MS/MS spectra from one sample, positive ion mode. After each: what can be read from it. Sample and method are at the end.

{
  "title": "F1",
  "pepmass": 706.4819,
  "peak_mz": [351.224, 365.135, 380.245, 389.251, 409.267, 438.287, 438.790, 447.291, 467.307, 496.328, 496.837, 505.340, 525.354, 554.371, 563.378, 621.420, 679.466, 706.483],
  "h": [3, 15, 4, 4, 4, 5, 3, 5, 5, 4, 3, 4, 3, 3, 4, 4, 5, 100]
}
Precursor loses HCN to 679.466. Candidate ion formulas, none certain: C40H69NO7P+ (score 0.18, explains 83%). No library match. RT = 702 s

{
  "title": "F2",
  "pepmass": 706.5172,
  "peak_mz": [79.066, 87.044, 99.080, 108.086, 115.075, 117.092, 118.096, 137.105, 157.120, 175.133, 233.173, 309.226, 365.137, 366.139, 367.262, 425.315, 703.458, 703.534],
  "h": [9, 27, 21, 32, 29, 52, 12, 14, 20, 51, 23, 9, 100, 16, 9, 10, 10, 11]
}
Best ion formula, uncertain: C41H73NO6P+. This ion alone may not settle the call. RT = 551 s

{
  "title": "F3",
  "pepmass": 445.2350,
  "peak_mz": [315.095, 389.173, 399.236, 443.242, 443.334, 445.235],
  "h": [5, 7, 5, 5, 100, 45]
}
Best ion formula, uncertain: C20H39NaO7P+. This scan alone may not settle the call. Much of the strong signal is not assigned to this ion. RT = 701 s

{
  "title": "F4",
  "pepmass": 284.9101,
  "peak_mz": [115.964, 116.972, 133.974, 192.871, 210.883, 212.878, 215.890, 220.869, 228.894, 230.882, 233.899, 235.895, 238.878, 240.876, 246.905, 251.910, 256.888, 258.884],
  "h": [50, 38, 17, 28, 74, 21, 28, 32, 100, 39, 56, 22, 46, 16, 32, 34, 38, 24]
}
Likely inorganic or metal-containing ion. (p = 0.80). RT = 705 s

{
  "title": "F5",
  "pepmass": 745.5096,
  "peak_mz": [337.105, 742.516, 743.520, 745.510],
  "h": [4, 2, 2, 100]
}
Ion C38H74NaO12+, likely [M+Na]+ of C38H74O12; structure open. This ion alone may not settle the call. (p = 0.89). RT = 505 s

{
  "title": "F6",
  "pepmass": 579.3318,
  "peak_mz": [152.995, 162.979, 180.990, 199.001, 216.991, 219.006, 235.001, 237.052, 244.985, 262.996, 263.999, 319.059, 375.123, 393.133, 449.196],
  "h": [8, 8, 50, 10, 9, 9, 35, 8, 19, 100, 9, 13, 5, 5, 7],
  "annotation": ["C3H6O5P+", "C4H4O5P+", "C4H6O6P+", "", "C7H6O6P+", "", "", "", "C8H6O7P+", "", "", "", "", "C16H26O9P+", "C20H34O9P+"]
}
Ion C28H52O10P+, likely [M+H]+ of C28H51O10P; structure open. This scan alone may not settle the call. (p = 0.78). RT = 493 s.
Ranked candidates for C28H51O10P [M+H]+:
  CCCCOC(=O)CC(C(=O)OCCCC)P(=O)(OCCCC)C(CC(=O)OCCCC)C(=O)OCCCC (in silico): 0.13
  something else: 0.87

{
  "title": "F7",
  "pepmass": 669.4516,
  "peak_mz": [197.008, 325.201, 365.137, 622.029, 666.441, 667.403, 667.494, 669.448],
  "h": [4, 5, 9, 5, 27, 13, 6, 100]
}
Best ion formula, uncertain: C35H67NaO8P+. This ion alone may not settle the call. RT = 535 s

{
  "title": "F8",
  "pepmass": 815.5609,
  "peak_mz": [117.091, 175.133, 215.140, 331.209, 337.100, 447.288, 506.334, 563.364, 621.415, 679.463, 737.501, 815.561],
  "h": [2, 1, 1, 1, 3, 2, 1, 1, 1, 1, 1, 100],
  "annotation": ["C6H13O2+", "C9H19O3+", "C13H20NaO+", "", "", "", "", "", "", "", "", "C46H81NaO8P+ (precursor)"]
}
Best ion formula, uncertain: C46H81NaO8P+. This ion alone may not settle the call. (p = 0.79). RT = 584 s

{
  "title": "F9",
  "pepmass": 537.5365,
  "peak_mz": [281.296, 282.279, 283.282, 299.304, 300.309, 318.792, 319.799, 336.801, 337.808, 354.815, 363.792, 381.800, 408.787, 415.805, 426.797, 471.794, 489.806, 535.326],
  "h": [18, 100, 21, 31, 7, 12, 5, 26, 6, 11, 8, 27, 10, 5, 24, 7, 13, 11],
  "annotation": ["C18H37N2+", "C18H36NO+", "", "C18H39N2O+", "", "", "", "", "", "", "", "", "", "", "", "", "", ""]
}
Tentatively N-[2-(hexadecanoylamino)ethyl]hexadecanamide, CCCCCCCCCCCCCCCC(=O)NCCNC(=O)CCCCCCCCCCCCCCC or a related isomer (C34H68N2O2, [M+H]+). Likely class: Fatty Acyls. (p = 0.65). RT = 677 s.
Ranked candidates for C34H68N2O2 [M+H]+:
  N-[2-(hexadecanoylamino)ethyl]hexadecanamide, CCCCCCCCCCCCCCCC(=O)NCCNC(=O)CCCCCCCCCCCCCCC: 0.65
  something else: 0.35

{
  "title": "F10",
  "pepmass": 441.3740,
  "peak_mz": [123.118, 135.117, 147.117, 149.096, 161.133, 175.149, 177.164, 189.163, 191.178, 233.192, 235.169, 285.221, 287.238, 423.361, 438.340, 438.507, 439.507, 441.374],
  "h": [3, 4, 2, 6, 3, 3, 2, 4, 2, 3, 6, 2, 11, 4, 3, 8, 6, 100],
  "annotation": ["C9H15+", "C10H15+", "C11H15+", "C10H13O+", "C12H17+", "C13H19+", "C13H21+", "C14H21+", "C14H23+", "C16H25O+", "C15H23O2+", "C20H29O+", "C20H31O+", "C30H47O+ loss of H2O", "", "", "", "C30H49O2+ (precursor)"]
}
Ion C30H49O2+, likely [M+H]+ of C30H48O2; structure open. This scan alone may not settle the call. (p = 0.71). RT = 533 s.
Ranked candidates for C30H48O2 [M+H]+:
  11-oxo-alpha-amyrin, CC1CCC2(C)CCC3(C)C(=CC(=O)C4C5(C)CCC(O)C(C)(C)C5CCC43C)C2C1C: 0.12
  11-oxo-beta-amyrin, CC1(C)CCC2(C)CCC3(C)C(=CC(=O)C4C5(C)CCC(O)C(C)(C)C5CCC43C)C2C1: 0.10
  something else: 0.78

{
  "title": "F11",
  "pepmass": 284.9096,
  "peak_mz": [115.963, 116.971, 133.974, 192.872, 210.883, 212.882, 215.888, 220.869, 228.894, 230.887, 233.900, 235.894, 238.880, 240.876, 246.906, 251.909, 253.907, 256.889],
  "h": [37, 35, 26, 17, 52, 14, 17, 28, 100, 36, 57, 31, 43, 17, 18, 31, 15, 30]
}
Likely inorganic or metal-containing ion. (p = 0.80). RT = 643 s

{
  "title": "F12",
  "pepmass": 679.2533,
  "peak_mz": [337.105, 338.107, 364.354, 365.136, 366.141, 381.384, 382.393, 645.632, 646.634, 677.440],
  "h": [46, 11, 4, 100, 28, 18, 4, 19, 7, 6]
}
No formula scored well. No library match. RT = 546 s

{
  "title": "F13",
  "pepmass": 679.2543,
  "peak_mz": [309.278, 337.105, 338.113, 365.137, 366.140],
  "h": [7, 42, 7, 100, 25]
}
Candidate ion formulas, none certain: C40H39O10+ (score 0.13, explains 89%). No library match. RT = 507 s

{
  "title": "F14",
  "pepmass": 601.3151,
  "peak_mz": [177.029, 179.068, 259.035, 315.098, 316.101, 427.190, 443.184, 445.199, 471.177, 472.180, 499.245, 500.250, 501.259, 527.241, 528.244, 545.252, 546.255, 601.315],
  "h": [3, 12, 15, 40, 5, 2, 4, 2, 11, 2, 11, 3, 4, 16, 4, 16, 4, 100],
  "annotation": ["C4H11NaO4P+", "C8H12NaO3+", "", "", "", "", "C19H33NaO8P+", "", "C20H33NaO9P+", "", "", "", "", "C24H41NaO9P+ loss of C4H10O", "", "C24H43NaO10P+ loss of C4H8", "", "C28H51NaO10P+ (precursor)"]
}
Ion C28H51NaO10P+, likely [M+Na]+ of C28H51O10P; structure open. This scan alone may not settle the call. (p = 0.79). RT = 492 s

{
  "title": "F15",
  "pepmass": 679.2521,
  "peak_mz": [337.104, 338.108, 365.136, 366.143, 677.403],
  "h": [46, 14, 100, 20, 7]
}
Candidate ion formulas, none certain: C40H39O10+ (score 0.11, explains 91%). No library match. RT = 579 s

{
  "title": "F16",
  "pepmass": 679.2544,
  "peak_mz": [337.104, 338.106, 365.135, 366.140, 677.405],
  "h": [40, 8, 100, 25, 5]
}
Candidate ion formulas, none certain: C40H39O10+ (score 0.15, explains 88%). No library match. RT = 602 s

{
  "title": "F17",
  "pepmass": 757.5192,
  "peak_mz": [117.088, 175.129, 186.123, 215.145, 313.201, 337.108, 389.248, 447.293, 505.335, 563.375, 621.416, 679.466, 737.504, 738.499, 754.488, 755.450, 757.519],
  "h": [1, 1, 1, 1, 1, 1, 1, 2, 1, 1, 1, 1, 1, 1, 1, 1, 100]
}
Best ion formula, uncertain: C42H75N2NaO6P+. This ion alone may not settle the call. RT = 562 s

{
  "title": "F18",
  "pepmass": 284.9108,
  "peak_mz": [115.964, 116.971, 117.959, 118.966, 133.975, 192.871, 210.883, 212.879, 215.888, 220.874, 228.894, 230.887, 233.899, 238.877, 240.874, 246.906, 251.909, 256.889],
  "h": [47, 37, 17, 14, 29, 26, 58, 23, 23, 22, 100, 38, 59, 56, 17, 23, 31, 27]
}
Likely inorganic or metal-containing ion. (p = 0.80). RT = 610 s

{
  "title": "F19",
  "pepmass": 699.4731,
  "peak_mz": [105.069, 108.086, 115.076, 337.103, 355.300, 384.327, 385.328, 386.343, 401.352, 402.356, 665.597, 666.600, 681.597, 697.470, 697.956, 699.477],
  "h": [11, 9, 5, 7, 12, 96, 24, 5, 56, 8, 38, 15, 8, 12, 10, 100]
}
Tentatively the lipid PC 30:4 (C38H68NO8P, [M+H]+). What was isolated is the M+1 isotope of that ion. (p = 0.61). RT = 548 s

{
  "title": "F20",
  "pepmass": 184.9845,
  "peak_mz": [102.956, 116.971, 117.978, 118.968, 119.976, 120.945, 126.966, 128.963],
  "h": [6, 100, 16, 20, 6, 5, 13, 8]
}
Likely inorganic or metal-containing ion. (p = 0.80). RT = 695 s

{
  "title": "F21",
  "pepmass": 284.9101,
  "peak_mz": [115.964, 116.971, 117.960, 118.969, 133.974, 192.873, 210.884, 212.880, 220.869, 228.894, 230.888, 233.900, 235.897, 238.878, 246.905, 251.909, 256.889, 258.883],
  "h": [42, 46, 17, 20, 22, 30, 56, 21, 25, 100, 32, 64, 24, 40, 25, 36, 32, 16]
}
Likely inorganic or metal-containing ion. (p = 0.80). RT = 674 s

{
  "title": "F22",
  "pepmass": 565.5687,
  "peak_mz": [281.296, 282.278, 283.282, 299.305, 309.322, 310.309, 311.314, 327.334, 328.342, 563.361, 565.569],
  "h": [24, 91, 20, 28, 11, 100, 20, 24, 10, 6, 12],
  "annotation": ["C18H37N2+", "C18H36NO+", "", "C18H39N2O+", "", "C20H40NO+", "", "C20H43N2O+", "", "", "C36H73N2O2+ (precursor)"]
}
Likely N-[2-(hexadecanoylamino)ethyl]octadecanamide, CCCCCCCCCCCCCCCCCC(=O)NCCNC(=O)CCCCCCCCCCCCCCC or a close isomer (C36H72N2O2, [M+H]+). Likely class: Fatty Acyls. (p = 0.73). RT = 566 s.
Ranked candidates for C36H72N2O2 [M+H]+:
  N-[2-(hexadecanoylamino)ethyl]octadecanamide, CCCCCCCCCCCCCCCCCC(=O)NCCNC(=O)CCCCCCCCCCCCCCC: 0.73
  something else: 0.27

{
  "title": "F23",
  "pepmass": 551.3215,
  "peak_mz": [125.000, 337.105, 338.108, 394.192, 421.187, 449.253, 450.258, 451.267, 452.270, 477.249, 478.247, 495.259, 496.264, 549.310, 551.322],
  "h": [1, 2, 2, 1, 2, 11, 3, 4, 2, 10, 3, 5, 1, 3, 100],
  "annotation": ["", "", "", "", "C26H26FO4+", "C29H34FO3+", "", "", "", "C30H34FO4+ loss of C3H10N2", "", "", "", "", ""]
}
Best ion formula, uncertain: C33H44FN2O4+. This scan alone may not settle the call. (p = 0.70). RT = 505 s.
Ranked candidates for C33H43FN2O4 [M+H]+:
  Cc1nc2c(cc(C3CCC(C)(C)CC3)n2C)c(-c2cc(F)c3c(c2C)CCCO3)c1C(OC(C)(C)C)C(=O)O: 0.27
  something else: 0.73

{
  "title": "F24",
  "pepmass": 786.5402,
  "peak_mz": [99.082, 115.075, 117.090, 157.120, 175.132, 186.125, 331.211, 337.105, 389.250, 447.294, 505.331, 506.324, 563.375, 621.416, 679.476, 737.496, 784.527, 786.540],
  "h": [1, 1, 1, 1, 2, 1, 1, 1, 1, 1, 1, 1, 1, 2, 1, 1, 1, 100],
  "annotation": ["C6H11O+", "C6H11O2+", "C6H13O2+", "", "C9H19O3+", "C11H17NNa+", "", "", "", "", "", "", "", "", "", "", "", "C44H78NNaO7P+ (precursor)"]
}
Best ion formula, uncertain: C44H78NNaO7P+. This ion alone may not settle the call. (p = 0.79). RT = 577 s

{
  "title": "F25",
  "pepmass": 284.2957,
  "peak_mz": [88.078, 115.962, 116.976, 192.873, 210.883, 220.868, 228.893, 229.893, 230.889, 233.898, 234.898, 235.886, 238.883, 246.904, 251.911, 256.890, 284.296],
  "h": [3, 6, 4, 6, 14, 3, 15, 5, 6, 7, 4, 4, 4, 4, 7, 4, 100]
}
Likely inorganic or metal-containing ion. (p = 0.80). RT = 510 s

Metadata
Source: Homo sapiens
MS platform: maXis
Preparation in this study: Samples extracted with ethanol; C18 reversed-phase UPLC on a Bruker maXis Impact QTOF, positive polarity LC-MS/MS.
Method: C18 RP-UPLC maXis Impact positive mode
Clinical group: healthy late preterm infant
Material: skin swab
